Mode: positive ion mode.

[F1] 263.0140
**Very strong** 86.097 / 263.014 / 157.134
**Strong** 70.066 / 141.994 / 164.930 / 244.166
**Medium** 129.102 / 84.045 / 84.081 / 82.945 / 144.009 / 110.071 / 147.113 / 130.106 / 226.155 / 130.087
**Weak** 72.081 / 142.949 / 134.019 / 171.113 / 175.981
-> [M+Na]+ of C6H12N2O4S2, probably Cystine, NC(CSSCC(N)C(=O)O)C(=O)O. Class: Carboxylic acids and derivatives. RT 0.6 min.
Chance of each structure for C6H12N2O4S2 [M+Na]+: 77% Cystine, NC(CSSCC(N)C(=O)O)C(=O)O; 23% something else
Peaks: m/z 70.066 C4H8N+; m/z 72.081 C4H10N+; m/z 84.045 C4H6NO+; m/z 84.081 C5H10N+; m/z 86.097 C5H12N+; m/z 130.087 C6H12NO2+; m/z 141.994 C3H5NNaO2S+; m/z 144.009 C3H7NNaO2S+; m/z 175.981 C3H7NNaO2S2+ loss of C3H5NO2; m/z 263.014 precursor

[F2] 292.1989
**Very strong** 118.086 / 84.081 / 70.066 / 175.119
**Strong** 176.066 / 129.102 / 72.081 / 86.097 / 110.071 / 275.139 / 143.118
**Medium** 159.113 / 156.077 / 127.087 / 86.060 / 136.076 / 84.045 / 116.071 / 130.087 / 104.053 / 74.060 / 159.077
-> Ion formula probably C11H26N5O4+. This ion alone may not settle the call. RT 0.6 min.
Peaks: m/z 70.066 C4H8N+; m/z 72.081 C4H10N+; m/z 74.060 C3H8NO+; m/z 84.045 C4H6NO+; m/z 84.081 C5H10N+; m/z 86.060 C4H8NO+; m/z 86.097 C5H12N+; m/z 110.071 C5H8N3+; m/z 116.071 C5H10NO2+; m/z 118.086 C5H12NO2+; m/z 127.087 C6H11N2O+; m/z 129.102 C6H13N2O+; m/z 130.087 C6H12NO2+; m/z 136.076 C8H10NO+; m/z 143.118 C7H15N2O+; m/z 156.077 C6H10N3O2+; m/z 159.077 C6H11N2O3+; m/z 159.113 C7H15N2O2+; m/z 175.119 C6H15N4O2+; m/z 176.066 C5H10N3O4+

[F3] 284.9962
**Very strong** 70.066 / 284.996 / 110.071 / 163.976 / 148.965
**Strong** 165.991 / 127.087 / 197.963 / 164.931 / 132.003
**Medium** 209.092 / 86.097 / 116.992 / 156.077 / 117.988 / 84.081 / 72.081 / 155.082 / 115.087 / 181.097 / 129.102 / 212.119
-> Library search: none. No confident formula. Small ions: 84.081 C5H10N+, 72.081 C4H10N+, 70.066 C4H8N+. Often a marker: 70.066 (proline immonium); isomers are possible. RT 0.6 min.

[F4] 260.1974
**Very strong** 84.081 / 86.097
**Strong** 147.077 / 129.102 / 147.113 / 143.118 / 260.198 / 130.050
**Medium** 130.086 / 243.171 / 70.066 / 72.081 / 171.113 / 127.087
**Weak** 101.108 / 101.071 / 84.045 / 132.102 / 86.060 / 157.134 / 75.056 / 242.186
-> Likely H-Lys-Leu-OH, CC(C)CC(NC(=O)C(N)CCCCN)C(=O)O or a close isomer (C12H25N3O3, [M+H]+). Class: Carboxylic acids and derivatives. RT 0.6 min.
Chance of each structure for C12H25N3O3 [M+H]+: 9% Lysyl-Isoleucine, CCC(C)C(NC(=O)C(N)CCCCN)C(=O)O; 5% isoleucyl-lysine, CCC(C)C(N)C(=O)NC(CCCCN)C(=O)O; 5% H-Lys-Leu-OH, CC(C)CC(NC(=O)C(N)CCCCN)C(=O)O; 3% 6-amino-2-(2-aminohexanoylamino)hexanoic acid, CCCCC(N)C(=O)NC(CCCCN)C(=O)O; 78% something else
Peaks: m/z 70.066 C4H8N+; m/z 72.081 C4H10N+; m/z 84.045 C4H6NO+; m/z 84.081 C5H10N+; m/z 86.097 C5H12N+; m/z 101.071 C4H9N2O+; m/z 101.108 C5H13N2+; m/z 127.087 C6H11N2O+; m/z 129.102 C6H13N2O+; m/z 130.050 C5H8NO3+; m/z 130.086 C6H12NO2+; m/z 143.118 C7H15N2O+; m/z 147.077 C5H11N2O3+; m/z 147.113 C6H15N2O2+; m/z 171.113 C8H15N2O2+ loss of C4H11NO; m/z 243.171 C12H23N2O3+ loss of NH3; m/z 260.198 precursor

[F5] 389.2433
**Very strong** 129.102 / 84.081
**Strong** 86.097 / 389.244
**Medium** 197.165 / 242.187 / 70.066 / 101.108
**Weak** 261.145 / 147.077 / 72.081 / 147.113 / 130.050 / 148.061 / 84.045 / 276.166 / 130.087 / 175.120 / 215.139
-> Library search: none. Candidate ion formulas, none certain: C22H33N2O4+ (score 0.81, explains 81%). The first would be C22H32N2O4 as [M+H]+. Under C22H33N2O4+: peaks explained: 197.165 C11H21N2O+, 147.077 C5H11N2O3+, 129.102 C6H13N2O+, 101.108 C5H13N2+, 86.097 C5H12N+, 84.081 C5H10N+, 70.066 C4H8N+. RT 0.7 min.

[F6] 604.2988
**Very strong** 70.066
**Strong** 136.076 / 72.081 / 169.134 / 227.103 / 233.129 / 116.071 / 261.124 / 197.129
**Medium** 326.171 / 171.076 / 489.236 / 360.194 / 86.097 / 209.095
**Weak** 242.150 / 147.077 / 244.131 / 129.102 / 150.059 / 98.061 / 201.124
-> Likely beta-casochemotide-1, CC(C)C(NC(=O)C1CCCN1C(=O)C(N)Cc1ccc(O)cc1)C(=O)NC(CCC(=O)O)C(=O)N1CCCC1C(=O)O or a close isomer (C29H41N5O9, [M+H]+). RT 0.7 min.
Chance of each structure for C29H41N5O9 [M+H]+: 76% beta-casochemotide-1, CC(C)C(NC(=O)C1CCCN1C(=O)C(N)Cc1ccc(O)cc1)C(=O)NC(CCC(=O)O)C(=O)N1CCCC1C(=O)O; 24% something else
Peaks: m/z 70.066 C4H8N+; m/z 72.081 C4H10N+; m/z 86.097 C5H12N+; m/z 116.071 C5H10NO2+; m/z 129.102 C6H13N2O+; m/z 136.076 C8H10NO+; m/z 147.077 C5H11N2O3+; m/z 169.134 C9H17N2O+; m/z 171.076 C7H11N2O3+; m/z 197.129 C10H17N2O2+; m/z 227.103 C10H15N2O4+; m/z 233.129 C13H17N2O2+; m/z 242.150 C11H20N3O3+; m/z 261.124 C14H17N2O3+; m/z 326.171 C15H24N3O5+; m/z 489.236 C24H33N4O7+

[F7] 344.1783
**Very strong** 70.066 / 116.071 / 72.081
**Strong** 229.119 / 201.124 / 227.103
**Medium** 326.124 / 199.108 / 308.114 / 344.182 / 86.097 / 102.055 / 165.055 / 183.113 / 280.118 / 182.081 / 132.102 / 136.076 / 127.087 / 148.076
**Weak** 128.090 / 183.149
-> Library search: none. No confident formula. Small ions: 136.076 C8H10NO+, 132.102 C6H14NO2+, 127.087 C6H11N2O+, 116.071 C5H10NO2+, 102.055 C4H8NO2+, 86.097 C5H12N+, 72.081 C4H10N+, 70.066 C4H8N+. Often a marker: 70.066 (proline immonium); isomers are possible. RT 0.7 min.

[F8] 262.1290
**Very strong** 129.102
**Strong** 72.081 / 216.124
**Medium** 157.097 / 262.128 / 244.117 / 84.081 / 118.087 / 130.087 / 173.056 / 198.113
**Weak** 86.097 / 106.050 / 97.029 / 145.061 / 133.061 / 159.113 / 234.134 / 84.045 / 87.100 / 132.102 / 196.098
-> The ion is C11H20NO6+. This ion alone may not settle the call. Some main peaks are unassigned, so the spectrum may be mixed. RT 0.8 min.

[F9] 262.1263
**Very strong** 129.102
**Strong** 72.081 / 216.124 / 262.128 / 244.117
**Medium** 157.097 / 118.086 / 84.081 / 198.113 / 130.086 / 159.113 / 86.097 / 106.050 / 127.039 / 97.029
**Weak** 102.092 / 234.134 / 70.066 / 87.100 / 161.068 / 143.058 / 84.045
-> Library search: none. No confident formula. Small ions: 159.113 C7H15N2O2+, 157.097 C7H13N2O2+, 129.102 C6H13N2O+, 118.086 C5H12NO2+, 106.050 C3H8NO3+, 86.097 C5H12N+, 84.081 C5H10N+, 72.081 C4H10N+. RT 0.8 min.

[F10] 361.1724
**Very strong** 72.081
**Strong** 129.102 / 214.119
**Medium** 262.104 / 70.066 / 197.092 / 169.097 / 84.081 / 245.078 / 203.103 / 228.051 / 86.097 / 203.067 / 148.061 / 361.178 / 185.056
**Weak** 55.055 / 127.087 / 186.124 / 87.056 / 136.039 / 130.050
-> [M+H]+ of C14H24N4O7; a weak lead is Val-Asn-Glu, CC(C)C(N)C(=O)NC(CC(N)=O)C(=O)NC(CCC(=O)O)C(=O)O or something close to it. RT 0.8 min.
Chance of each structure for C14H24N4O7 [M+H]+: 61% Val-Asn-Glu, CC(C)C(N)C(=O)NC(CC(N)=O)C(=O)NC(CCC(=O)O)C(=O)O; 39% something else
Peaks: m/z 55.055 C4H7+; m/z 70.066 C4H8N+; m/z 72.081 C4H10N+; m/z 84.081 C5H10N+; m/z 86.097 C5H12N+; m/z 87.056 C3H7N2O+; m/z 127.087 C6H11N2O+; m/z 129.102 C6H13N2O+; m/z 136.039 C7H6NO2+; m/z 148.061 C5H10NO4+; m/z 169.097 C8H13N2O2+; m/z 185.056 C7H9N2O4+; m/z 186.124 C8H16N3O2+; m/z 197.092 C9H13N2O3+; m/z 203.067 C7H11N2O5+; m/z 203.103 C8H15N2O4+; m/z 214.119 C9H16N3O3+; m/z 228.051 C9H10NO6+; m/z 245.078 C9H13N2O6+; m/z 262.104 C9H16N3O6+ loss of C5H9NO

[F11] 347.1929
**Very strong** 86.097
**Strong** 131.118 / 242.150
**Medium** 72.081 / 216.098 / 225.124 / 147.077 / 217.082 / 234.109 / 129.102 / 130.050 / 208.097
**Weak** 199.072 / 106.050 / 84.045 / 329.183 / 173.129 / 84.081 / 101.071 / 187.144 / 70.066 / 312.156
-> [M+H]+ of C14H26N4O6; a weak lead is Ile-Gln-Ser, CCC(C)C(N)C(=O)NC(CCC(N)=O)C(=O)NC(CO)C(=O)O or something close to it. Class: Polypeptides. RT 0.8 min.
Chance of each structure for C14H26N4O6 [M+H]+: 20% Ile-Gln-Ser, CCC(C)C(N)C(=O)NC(CCC(N)=O)C(=O)NC(CO)C(=O)O; 12% Leu-Gln-Ser, CC(C)CC(N)C(=O)NC(CCC(N)=O)C(=O)NC(CO)C(=O)O; 68% something else
Peaks: m/z 72.081 C4H10N+; m/z 86.097 C5H12N+; m/z 106.050 C3H8NO3+; m/z 129.102 C6H13N2O+; m/z 130.050 C5H8NO3+; m/z 131.118 C6H15N2O+; m/z 147.077 C5H11N2O3+; m/z 199.072 C8H11N2O4+; m/z 208.097 C11H14NO3+; m/z 216.098 C8H14N3O4+; m/z 217.082 C8H13N2O5+; m/z 225.124 C11H17N2O3+; m/z 234.109 C8H16N3O5+; m/z 242.150 C11H20N3O3+

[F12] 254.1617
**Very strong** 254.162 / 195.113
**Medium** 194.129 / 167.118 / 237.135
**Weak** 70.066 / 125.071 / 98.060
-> [M+H]+ of C11H19N5O2; a weak lead is Verpacamide A, NC(N)=NCCCC1NC(=O)C2CCCN2C1=O or something close to it. RT 0.9 min.
Chance of each structure for C11H19N5O2 [M+H]+: 60% Verpacamide A, NC(N)=NCCCC1NC(=O)C2CCCN2C1=O; 40% something else
Peaks: m/z 167.118 C9H15N2O+ loss of C2H5N3O; m/z 194.129 C10H16N3O+ loss of CH4N2O; m/z 195.113 C10H15N2O2+ loss of CH5N3; m/z 237.135 C11H17N4O2+ loss of NH3; m/z 254.162 precursor

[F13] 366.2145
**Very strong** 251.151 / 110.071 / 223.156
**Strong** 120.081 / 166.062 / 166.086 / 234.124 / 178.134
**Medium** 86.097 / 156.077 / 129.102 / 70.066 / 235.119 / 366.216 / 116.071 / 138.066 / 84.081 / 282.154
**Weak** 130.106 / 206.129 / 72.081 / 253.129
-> Likely formula C17H27N5O4 ([M+H]+, ion C17H28N5O4+). RT 0.9 min.
Chance of each structure for C17H27N5O4 [M+H]+: 17% CCC(C)C(NC(=O)C(N)Cc1cnc[nH]1)C(=O)N1CCCC1C(=O)O; 16% CC(C)CC(NC(=O)C(N)Cc1cnc[nH]1)C(=O)N1CCCC1C(=O)O; 67% something else
Peaks: m/z 70.066 C4H8N+; m/z 84.081 C5H10N+; m/z 86.097 C5H12N+; m/z 110.071 C5H8N3+; m/z 116.071 C5H10NO2+; m/z 120.081 C8H10N+; m/z 129.102 C6H13N2O+; m/z 138.066 C6H8N3O+; m/z 156.077 C6H10N3O2+; m/z 166.062 C7H8N3O2+; m/z 166.086 C9H12NO2+; m/z 178.134 C10H16N3+; m/z 206.129 C11H16N3O+; m/z 223.156 C11H19N4O+; m/z 234.124 C12H16N3O2+; m/z 235.119 C11H15N4O2+; m/z 251.151 C12H19N4O2+; m/z 366.216 precursor

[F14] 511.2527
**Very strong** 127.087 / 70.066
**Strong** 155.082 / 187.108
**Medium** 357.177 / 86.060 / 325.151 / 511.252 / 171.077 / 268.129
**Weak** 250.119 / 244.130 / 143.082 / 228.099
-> [M+H]+ of C22H34N6O8; a weak lead is CC(NC(=O)C1CCCN1C(=O)CNC(=O)C1CC(O)CN1C(=O)C1CCCN1C(=O)CN)C(=O)O or something close to it. RT 0.9 min.
Chance of each structure for C22H34N6O8 [M+H]+: 65% CC(NC(=O)C1CCCN1C(=O)CNC(=O)C1CC(O)CN1C(=O)C1CCCN1C(=O)CN)C(=O)O; 35% something else
Peaks: m/z 70.066 C4H8N+; m/z 86.060 C4H8NO+; m/z 127.087 C6H11N2O+; m/z 155.082 C7H11N2O2+; m/z 171.077 C7H11N2O3+; m/z 187.108 C8H15N2O3+; m/z 250.119 C12H16N3O3+; m/z 268.129 C12H18N3O4+; m/z 325.151 C14H21N4O5+; m/z 357.177 C15H25N4O6+; m/z 511.252 precursor

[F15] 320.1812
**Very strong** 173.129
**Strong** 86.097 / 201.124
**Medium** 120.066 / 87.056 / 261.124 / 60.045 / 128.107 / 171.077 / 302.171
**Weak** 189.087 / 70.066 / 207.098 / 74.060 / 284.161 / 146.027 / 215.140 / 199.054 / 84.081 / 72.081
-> Likely formula C13H25N3O6 ([M+H]+, ion C13H26N3O6+). RT 0.9 min.
Chance of each structure for C13H25N3O6 [M+H]+: 30% Ser-Ile-Thr, CCC(C)C(NC(=O)C(N)CO)C(=O)NC(C(=O)O)C(C)O; 7% Ser-Leu-Thr, CC(C)CC(NC(=O)C(N)CO)C(=O)NC(C(=O)O)C(C)O; 63% something else
Peaks: m/z 60.045 C2H6NO+; m/z 70.066 C4H8N+; m/z 86.097 C5H12N+; m/z 87.056 C3H7N2O+; m/z 120.066 C4H10NO3+; m/z 128.107 C7H14NO+; m/z 171.077 C7H11N2O3+; m/z 173.129 C8H17N2O2+; m/z 189.087 C7H13N2O4+; m/z 201.124 C9H17N2O3+; m/z 302.171 C13H24N3O5+ loss of H2O

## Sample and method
Mass spectrometer: Q Exactive
Preparation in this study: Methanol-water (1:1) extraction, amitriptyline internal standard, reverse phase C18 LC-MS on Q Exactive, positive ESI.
Medium: diluted BHI
Run type: medium control
Extract: methanol-water (1:1)
Treatment: none (BHI only)
Method: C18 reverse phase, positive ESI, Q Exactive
Time: 24 h
Setting: anaerobic
Data set: Bacteroides thetaiotaomicron
